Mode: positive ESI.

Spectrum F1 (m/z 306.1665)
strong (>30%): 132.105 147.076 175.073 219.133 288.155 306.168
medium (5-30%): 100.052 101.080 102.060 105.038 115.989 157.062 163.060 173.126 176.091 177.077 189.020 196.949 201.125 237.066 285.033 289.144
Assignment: Best ion formula, uncertain: C12H24N3O6+. Retention time: 1.0 min.

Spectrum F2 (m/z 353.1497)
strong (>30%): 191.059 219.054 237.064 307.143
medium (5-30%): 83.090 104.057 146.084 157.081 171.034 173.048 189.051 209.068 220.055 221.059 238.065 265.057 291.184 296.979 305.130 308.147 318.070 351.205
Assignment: Best ion formula, uncertain: C20H21N2O4+. Confidence 0.71. Retention time: 1.0 min.
Annotated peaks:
  m/z 191.059 C13H7N2+
  m/z 237.064 C14H9N2O2+
  m/z 265.057 C15H9N2O3+
  m/z 305.130 C19H17N2O2+
  m/z 307.143 C19H19N2O2+

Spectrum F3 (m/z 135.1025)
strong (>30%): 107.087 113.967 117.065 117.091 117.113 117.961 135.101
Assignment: Best ion formula, uncertain: C6H15O3+. Retention time: 1.0 min.

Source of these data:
Species: Homo sapiens
Acquired on: maXis
Material: hand skin swab
Method: maXis Impact, ESI positive
Time: 4 months after first collection (Time2)
Extract: ethanol-water (1:1)
Title: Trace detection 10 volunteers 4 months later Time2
